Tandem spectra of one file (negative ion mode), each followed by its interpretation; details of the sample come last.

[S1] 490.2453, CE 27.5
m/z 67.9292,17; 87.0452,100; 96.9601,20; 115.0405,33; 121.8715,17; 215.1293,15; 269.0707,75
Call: Low-mass fragments fit 115.0405 C5H7O3-, 87.0452 C4H7O2-. No confident formula. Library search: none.

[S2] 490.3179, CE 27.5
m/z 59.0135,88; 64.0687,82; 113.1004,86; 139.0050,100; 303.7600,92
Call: Ion formula probably C28H44NO6-. Some main peaks are unassigned, so the spectrum may be mixed.

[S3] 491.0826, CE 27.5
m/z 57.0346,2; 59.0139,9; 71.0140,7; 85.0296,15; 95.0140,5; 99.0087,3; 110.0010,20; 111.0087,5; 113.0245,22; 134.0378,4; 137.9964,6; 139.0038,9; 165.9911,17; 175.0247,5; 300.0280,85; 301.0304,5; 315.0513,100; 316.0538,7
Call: [M-H]- of C22H20O13; probably COc1cc(-c2oc3cc(O)cc(O)c3c(=O)c2OC2OC(C(=O)O)C(O)C(O)C2O)ccc1O or a near isomer. Likely class: Flavonoids.
Fragment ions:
315.0513 C16H11O7- (loss of C6H8O6)
300.0280 C15H8O7-•
175.0247 C6H7O6-
113.0245 C5H5O3-
111.0087 C5H3O3-
95.0140 C5H3O2-
85.0296 C4H5O2-
71.0140 C3H3O2-
59.0139 C2H3O2-
Candidates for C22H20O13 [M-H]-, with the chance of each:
COc1cc(-c2oc3cc(O)cc(O)c3c(=O)c2OC2OC(C(=O)O)C(O)C(O)C2O)ccc1O: 37%
none of these: 63%

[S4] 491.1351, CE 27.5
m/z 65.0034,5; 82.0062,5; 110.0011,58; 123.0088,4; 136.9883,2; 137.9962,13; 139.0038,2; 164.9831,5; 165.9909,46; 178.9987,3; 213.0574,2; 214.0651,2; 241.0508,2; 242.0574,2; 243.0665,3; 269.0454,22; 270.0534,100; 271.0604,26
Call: Ion formula probably C27H23O9-.
Fragment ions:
270.0534 C15H10O5-•
269.0454 C15H9O5-
65.0034 C4HO-

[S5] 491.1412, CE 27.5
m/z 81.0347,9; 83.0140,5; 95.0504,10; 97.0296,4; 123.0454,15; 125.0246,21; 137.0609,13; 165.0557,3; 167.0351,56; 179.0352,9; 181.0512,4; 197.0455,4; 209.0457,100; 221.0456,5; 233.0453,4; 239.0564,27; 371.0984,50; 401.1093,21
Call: [M-H]- of C20H28O14; a weak lead is CC(=O)c1c(OC2OC(CO)C(O)C(O)C2O)cc(O)c(C2OC(CO)C(O)C(O)C2O)c1O or something close to it. Likely class: Organooxygen compounds.
Fragment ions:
401.1093 C17H21O11- (loss of C3H6O3)
371.0984 C16H19O10- (loss of C4H8O4)
239.0564 C11H11O6-
221.0456 C11H9O5-
209.0457 C10H9O5-
197.0455 C9H9O5-
179.0352 C9H7O4-
167.0351 C8H7O4-
137.0609 C8H9O2-
125.0246 C6H5O3-
123.0454 C7H7O2-
95.0504 C6H7O-
83.0140 C4H3O2-
81.0347 C5H5O-
Candidates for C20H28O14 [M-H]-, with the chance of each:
CC(=O)c1c(OC2OC(CO)C(O)C(O)C2O)cc(O)c(C2OC(CO)C(O)C(O)C2O)c1O: 16%
CC(=O)c1c(O)cc(OC2OC(CO)C(O)C(O)C2O)c(C2OC(CO)C(O)C(O)C2O)c1O (in silico): 3%
none of these: 81%

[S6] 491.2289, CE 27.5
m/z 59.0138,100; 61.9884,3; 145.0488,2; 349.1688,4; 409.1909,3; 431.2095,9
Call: Ion formula probably C26H35O9-.
Fragment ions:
431.2095 C24H31O7- (loss of C2H4O2)
59.0138 C2H3O2-
Candidates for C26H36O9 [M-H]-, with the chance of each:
Weisiensin A, C=C1C(=O)C23CC1CC(OC(C)=O)C2C1(C)C(OC(C)=O)CC(O)C(C)(C)C1C(O)C3OC(C)=O: 11%
none of these: 89%

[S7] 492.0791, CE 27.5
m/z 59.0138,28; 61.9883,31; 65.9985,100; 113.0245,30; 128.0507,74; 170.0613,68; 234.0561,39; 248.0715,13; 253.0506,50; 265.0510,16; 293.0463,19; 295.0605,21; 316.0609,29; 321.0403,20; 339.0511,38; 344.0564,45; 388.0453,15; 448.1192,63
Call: Ranked ion formulas (unconfirmed): C21H18NO13-, score 0.90. Assuming C21H18NO13-: main product ions: 339.0511 C18H11O7-, 316.0609 C19H10NO4-, 295.0605 C17H11O5-, 293.0463 C17H9O5-, 265.0510 C16H9O4-, 253.0506 C15H9O4-, 248.0715 C16H10NO2-, 234.0561 C15H8NO2-, 170.0613 C11H8NO-, 128.0507 C9H6N-, 113.0245 C5H5O3-, 65.9985 C3NO-, 59.0138 C2H3O2-. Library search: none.

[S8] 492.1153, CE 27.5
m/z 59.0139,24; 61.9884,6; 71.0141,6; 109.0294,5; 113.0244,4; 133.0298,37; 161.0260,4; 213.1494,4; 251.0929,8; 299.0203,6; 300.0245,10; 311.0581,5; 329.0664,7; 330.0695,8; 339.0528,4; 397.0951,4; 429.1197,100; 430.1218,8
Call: Low-mass fragments fit 71.0141 C3H3O2-, 59.0139 C2H3O2-. No confident formula. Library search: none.

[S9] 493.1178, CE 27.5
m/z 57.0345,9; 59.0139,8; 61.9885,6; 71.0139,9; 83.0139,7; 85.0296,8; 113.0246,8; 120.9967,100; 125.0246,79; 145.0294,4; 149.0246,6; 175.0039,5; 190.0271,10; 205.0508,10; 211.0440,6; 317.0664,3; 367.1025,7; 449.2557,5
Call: Ranked ion formulas (unconfirmed): C23H25O10S-, score 0.61. If right, neutral C23H26O10S, [M-H]-. Assuming C23H25O10S-: assigned ions: 367.1025 C21H19O4S-, 211.0440 C10H11O3S-, 205.0508 C11H9O4-, 149.0246 C8H5O3-, 125.0246 C6H5O3-, 120.9967 C3H5O3S-, 113.0246 C5H5O3-, 85.0296 C4H5O2-, 83.0139 C4H3O2-, 71.0139 C3H3O2-, 59.0139 C2H3O2-, 57.0345 C3H5O-. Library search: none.

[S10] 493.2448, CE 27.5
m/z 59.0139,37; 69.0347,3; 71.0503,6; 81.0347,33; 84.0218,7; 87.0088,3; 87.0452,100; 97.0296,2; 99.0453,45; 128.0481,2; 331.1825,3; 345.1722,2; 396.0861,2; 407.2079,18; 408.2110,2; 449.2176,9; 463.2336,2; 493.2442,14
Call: Ion formula probably C26H37O9-.
Fragment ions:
493.2442 C26H37O9- precursor
449.2176 C24H33O8- (loss of C2H4O)
407.2079 C22H31O7- (loss of C4H6O2)
99.0453 C5H7O2-
87.0452 C4H7O2-
81.0347 C5H5O-
71.0503 C4H7O-
59.0139 C2H3O2-

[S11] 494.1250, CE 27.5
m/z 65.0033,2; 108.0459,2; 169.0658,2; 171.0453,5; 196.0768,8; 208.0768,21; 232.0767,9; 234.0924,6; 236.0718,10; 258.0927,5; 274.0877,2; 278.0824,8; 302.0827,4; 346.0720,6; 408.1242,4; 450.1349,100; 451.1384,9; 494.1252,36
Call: Losses from the precursor: CO2 to 450.1349. Ranked ion formulas (unconfirmed): C29H20NO7-, score 0.86. If right, neutral C29H21NO7, [M-H]-. Assuming C29H20NO7-: fragment formulas: 450.1349 C28H20NO5-, 408.1242 C26H18NO4-, 346.0720 C20H12NO5-, 302.0827 C19H12NO3-, 278.0824 C17H12NO3-, 258.0927 C18H12NO-, 236.0718 C15H10NO2-, 234.0924 C16H12NO-, 232.0767 C16H10NO-, 208.0768 C14H10NO-, 196.0768 C13H10NO-, 171.0453 C11H7O2-. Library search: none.

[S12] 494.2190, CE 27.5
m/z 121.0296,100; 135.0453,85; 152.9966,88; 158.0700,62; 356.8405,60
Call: Ion formula probably C28H32NO7-. Some main peaks are unassigned, so the spectrum may be mixed.

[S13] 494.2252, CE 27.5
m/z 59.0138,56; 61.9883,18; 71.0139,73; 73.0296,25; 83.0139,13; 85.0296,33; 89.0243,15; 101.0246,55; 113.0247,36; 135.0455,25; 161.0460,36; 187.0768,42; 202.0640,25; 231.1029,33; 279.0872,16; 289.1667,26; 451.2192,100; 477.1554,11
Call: Ion formula probably C21H36NO12-.
Fragment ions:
451.2192 C20H35O11- (loss of HNCO)
289.1667 C14H25O6-
231.1029 C14H15O3-
202.0640 C12H10O3-•
187.0768 C12H11O2-
161.0460 C6H9O5-
135.0455 C8H7O2-
113.0247 C5H5O3-
101.0246 C4H5O3-
89.0243 C3H5O3-
85.0296 C4H5O2-
83.0139 C4H3O2-
73.0296 C3H5O2-
71.0139 C3H3O2-
59.0138 C2H3O2-

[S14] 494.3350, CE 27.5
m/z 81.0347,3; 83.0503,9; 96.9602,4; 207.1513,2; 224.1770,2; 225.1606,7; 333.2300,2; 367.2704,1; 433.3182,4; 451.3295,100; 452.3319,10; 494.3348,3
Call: Losses from the precursor: HNCO to 451.3295. Low-mass fragments fit 83.0503 C5H7O-. No confident formula. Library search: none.

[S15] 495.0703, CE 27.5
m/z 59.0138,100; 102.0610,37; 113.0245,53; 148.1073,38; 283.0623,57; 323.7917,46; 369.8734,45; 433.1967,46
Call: Ion formula probably C22H20ClO11-.
Fragment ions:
283.0623 C16H11O5-
113.0245 C5H5O3-
59.0138 C2H3O2-
Candidates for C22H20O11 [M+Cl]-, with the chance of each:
Wogonoside, COc1c(OC2OC(C(=O)O)C(O)C(O)C2O)cc(O)c2c(=O)cc(-c3ccccc3)oc12: 13%
Oroxyloside, COc1c(OC2OC(C(=O)O)C(O)C(O)C2O)cc2oc(-c3ccccc3)cc(=O)c2c1O: 4%
none of these: 83%

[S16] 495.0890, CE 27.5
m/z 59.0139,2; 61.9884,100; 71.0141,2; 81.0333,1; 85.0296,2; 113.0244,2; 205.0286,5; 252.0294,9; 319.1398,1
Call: Ranked ion formulas (unconfirmed): C12H25N4O13P2-, score 0.37. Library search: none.

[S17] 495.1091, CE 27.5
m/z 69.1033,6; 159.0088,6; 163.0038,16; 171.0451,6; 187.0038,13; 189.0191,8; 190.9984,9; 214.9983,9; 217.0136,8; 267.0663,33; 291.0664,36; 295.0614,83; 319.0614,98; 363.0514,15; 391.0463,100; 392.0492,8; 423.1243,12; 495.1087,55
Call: Likely formula C29H20O8 ([M-H]-, ion C29H19O8-).
Fragment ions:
495.1087 C29H19O8- precursor
423.1243 C27H19O5- (loss of C2O3)
391.0463 C21H11O8- (loss of C8H8)
363.0514 C20H11O7- (loss of C9H8O)
319.0614 C19H11O5- (loss of C10H8O3)
295.0614 C17H11O5-
291.0664 C18H11O4-
267.0663 C16H11O4-
171.0451 C11H7O2-

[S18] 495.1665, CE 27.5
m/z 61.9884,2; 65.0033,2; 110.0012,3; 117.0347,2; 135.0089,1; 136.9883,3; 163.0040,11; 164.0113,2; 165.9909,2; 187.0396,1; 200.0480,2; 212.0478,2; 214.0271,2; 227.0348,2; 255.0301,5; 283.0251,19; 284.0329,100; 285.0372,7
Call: No confident formula. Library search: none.

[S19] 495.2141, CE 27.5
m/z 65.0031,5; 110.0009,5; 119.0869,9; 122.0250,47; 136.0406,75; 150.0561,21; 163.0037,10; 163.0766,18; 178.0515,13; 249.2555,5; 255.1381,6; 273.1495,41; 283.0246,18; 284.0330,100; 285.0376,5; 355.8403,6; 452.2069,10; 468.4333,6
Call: Ranked ion formulas (unconfirmed): C27H31N2O7-, score 0.79. If right, neutral C27H32N2O7, [M-H]-. Assuming C27H31N2O7-: main product ions: 452.2069 C26H30NO6-, 273.1495 C17H21O3-, 178.0515 C9H8NO3-, 163.0766 C10H11O2-, 150.0561 C8H8NO2-, 136.0406 C7H6NO2-, 122.0250 C6H4NO2-, 119.0869 C9H11-, 65.0031 C4HO-. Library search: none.

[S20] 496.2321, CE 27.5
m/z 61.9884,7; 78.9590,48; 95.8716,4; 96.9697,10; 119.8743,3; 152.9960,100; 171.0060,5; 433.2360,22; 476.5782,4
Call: Likely formula C21H40NO10P ([M-H]-, ion C21H39NO10P-). Likely class: Glycerophospholipids.
Fragment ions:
171.0060 C3H8O6P-
152.9960 C3H6O5P-
96.9697 H2O4P-
78.9590 O3P-

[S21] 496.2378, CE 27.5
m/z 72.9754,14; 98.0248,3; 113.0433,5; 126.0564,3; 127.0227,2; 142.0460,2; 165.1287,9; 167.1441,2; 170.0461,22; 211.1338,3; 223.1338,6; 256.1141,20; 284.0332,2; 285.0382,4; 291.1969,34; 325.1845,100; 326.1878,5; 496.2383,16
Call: Ranked ion formulas (unconfirmed): C25H38NO7S-, score 0.83. If right, neutral C25H39NO7S, [M-H]-. Assuming C25H38NO7S-: main product ions: 325.1845 C18H29O3S-, 291.1969 C18H27O3-, 256.1141 C19H14N-, 223.1338 C13H19O3-, 170.0461 C7H8NO4-, 165.1287 C11H17O-, 113.0433 C6H9S-, 72.9754 C2HOS-. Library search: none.

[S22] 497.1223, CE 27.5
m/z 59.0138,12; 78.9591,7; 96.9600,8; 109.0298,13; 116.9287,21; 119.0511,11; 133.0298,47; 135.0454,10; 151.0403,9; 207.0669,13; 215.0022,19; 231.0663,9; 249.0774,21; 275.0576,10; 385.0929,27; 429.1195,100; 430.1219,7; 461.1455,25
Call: Ion formula probably C23H26ClO10-.
Fragment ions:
461.1455 C23H25O10- (loss of HCl)
429.1195 C22H21O9- (loss of CH5ClO)
385.0929 C20H17O8- (loss of C3H9ClO2)
249.0774 C13H13O5-
231.0663 C13H11O4-
207.0669 C11H11O4-
151.0403 C8H7O3-
135.0454 C8H7O2-
133.0298 C8H5O2-
119.0511 C8H7O-
109.0298 C6H5O2-
78.9591 CClO2-
59.0138 C2H3O2-

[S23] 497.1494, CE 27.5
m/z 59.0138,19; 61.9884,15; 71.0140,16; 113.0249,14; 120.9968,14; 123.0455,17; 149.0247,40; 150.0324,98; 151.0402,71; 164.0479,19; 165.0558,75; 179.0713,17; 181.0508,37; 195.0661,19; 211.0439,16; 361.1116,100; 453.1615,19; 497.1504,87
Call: Low-mass fragments fit 123.0455 C7H7O2-, 113.0249 C5H5O3-, 71.0140 C3H3O2-, 59.0138 C2H3O2-. No confident formula. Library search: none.

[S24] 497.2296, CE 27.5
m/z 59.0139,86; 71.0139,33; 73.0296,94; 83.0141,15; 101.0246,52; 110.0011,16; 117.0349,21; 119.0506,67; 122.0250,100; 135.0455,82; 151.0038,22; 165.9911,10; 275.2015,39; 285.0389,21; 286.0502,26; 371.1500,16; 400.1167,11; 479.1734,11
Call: Ranked ion formulas (unconfirmed): C27H33N2O7-, score 0.84. If right, neutral C27H34N2O7, [M-H]-. Assuming C27H33N2O7-: peaks explained: 371.1500 C21H23O6-, 275.2015 C18H27O2-, 135.0455 C8H7O2-, 122.0250 C6H4NO2-, 119.0506 C8H7O-, 117.0349 C8H5O-, 101.0246 C4H5O3-, 83.0141 C4H3O2-, 73.0296 C3H5O2-, 71.0139 C3H3O2-, 59.0139 C2H3O2-. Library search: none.

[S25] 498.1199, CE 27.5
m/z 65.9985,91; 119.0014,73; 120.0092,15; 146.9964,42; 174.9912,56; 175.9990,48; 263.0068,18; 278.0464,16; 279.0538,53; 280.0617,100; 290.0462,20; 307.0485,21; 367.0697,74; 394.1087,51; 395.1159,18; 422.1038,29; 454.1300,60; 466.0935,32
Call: Ion formula probably C28H20NO8-.
Fragment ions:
466.0935 C27H16NO7- (loss of CH4O)
454.1300 C27H20NO6- (loss of CO2)
422.1038 C26H16NO5- (loss of C2H4O3)
395.1159 C25H17NO4-•
394.1087 C25H16NO4- (loss of C3H4O4)
367.0697 C19H13NO7-•
307.0485 C17H9NO5-•
280.0617 C16H10NO4-
279.0538 C16H9NO4-•
65.9985 C3NO-

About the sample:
Organism listed for the study: Scutellaria barbata
Instrument: Q Exactive
Data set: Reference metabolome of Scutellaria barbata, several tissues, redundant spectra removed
